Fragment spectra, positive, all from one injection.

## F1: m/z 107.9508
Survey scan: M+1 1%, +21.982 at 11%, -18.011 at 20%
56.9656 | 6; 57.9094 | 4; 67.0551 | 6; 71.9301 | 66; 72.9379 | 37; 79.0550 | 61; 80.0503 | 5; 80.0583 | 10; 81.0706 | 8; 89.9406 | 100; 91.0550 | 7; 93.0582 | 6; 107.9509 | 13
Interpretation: Likely iron adduct ion: FeH4O3+. (p = 0.97). Observed at 71 s. Energy setting: 30.

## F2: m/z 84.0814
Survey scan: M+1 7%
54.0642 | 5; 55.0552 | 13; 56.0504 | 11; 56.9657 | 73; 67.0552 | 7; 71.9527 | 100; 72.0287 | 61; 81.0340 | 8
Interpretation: Neutral losses: C2H4 to 56.0504. By mass alone: 67.0552 C5H7+, 56.0504 C3H6N+. Observed at 72 s. Energy setting: 30.

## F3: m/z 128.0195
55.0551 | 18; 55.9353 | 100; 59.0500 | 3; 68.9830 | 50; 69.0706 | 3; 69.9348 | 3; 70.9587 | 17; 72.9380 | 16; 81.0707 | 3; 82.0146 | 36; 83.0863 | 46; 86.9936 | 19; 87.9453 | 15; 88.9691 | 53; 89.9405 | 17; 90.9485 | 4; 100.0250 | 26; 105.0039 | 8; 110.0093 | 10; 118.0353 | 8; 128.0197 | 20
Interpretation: Neutral losses: CH2O2 to 82.0146. The spectrum may be mixed. Observed at 73 s. Energy setting: 30.

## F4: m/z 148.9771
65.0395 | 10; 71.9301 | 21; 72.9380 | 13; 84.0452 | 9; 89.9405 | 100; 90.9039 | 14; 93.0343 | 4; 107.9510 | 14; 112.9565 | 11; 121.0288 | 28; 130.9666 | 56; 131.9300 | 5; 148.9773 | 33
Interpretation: Reads as inorganic or metal-containing ion. (p = 0.80) The spectrum may be mixed. Observed at 74 s. Energy setting: 30.

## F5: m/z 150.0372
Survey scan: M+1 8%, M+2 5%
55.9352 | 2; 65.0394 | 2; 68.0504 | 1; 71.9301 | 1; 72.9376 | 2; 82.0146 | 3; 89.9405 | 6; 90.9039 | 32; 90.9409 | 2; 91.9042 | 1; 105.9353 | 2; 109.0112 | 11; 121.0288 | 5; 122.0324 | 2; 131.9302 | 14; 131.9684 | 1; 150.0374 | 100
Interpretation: Ion formula C8H8NS+; adduct and structure open. Observed at 74 s. Energy setting: 30.

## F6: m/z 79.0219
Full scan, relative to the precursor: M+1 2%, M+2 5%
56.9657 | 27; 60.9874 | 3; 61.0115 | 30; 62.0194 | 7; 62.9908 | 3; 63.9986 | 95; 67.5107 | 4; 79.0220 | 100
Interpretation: Ion formula probably C2H7OS+. (p = 0.90). Observed at 75 s. Energy setting: 30.
Candidates for C2H6OS [M+H]+, with the chance of each: Dimethyl sulfoxide, C[S+](C)[O-] 0.40 | 2-Mercaptoethanol, OCCS 0.04 | other 0.56
Peaks: 79.0220: C2H7OS+ precursor | 61.0115: C2H5S+ (loss of H2O)

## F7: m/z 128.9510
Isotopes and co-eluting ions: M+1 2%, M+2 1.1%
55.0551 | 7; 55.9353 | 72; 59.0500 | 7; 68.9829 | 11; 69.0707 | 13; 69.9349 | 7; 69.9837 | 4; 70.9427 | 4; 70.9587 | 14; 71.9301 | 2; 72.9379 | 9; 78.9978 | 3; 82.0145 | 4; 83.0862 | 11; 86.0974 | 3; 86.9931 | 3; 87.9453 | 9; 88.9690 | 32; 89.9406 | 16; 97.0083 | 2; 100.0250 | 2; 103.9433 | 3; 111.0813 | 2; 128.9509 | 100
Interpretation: Likely iron adduct ion: FeC2H3NO2+. This scan alone may not settle the call. (p = 0.95). Observed at 76 s. Energy setting: 30.

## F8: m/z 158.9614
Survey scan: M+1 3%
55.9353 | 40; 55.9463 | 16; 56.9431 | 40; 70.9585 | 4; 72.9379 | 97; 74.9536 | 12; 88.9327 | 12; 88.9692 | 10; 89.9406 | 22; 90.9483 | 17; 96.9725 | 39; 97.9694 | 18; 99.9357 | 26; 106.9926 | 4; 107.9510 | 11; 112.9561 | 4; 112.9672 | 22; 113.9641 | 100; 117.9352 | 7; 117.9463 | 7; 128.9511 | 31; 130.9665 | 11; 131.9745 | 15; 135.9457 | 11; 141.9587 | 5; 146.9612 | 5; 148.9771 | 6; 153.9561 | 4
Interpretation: Reads as inorganic or metal-containing ion. (p = 0.80). Observed at 76 s. Energy setting: 30.

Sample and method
Mass spectrometer: Thermo Q Exactive Orbitrap
Sample: run type: pooled QC; method: positive mode, reversed phase; material: Cultured cells; chromatography: Reversed phase; Acquity UPLC HSS T3 (150 x 2.1mm,1.8um)
Project: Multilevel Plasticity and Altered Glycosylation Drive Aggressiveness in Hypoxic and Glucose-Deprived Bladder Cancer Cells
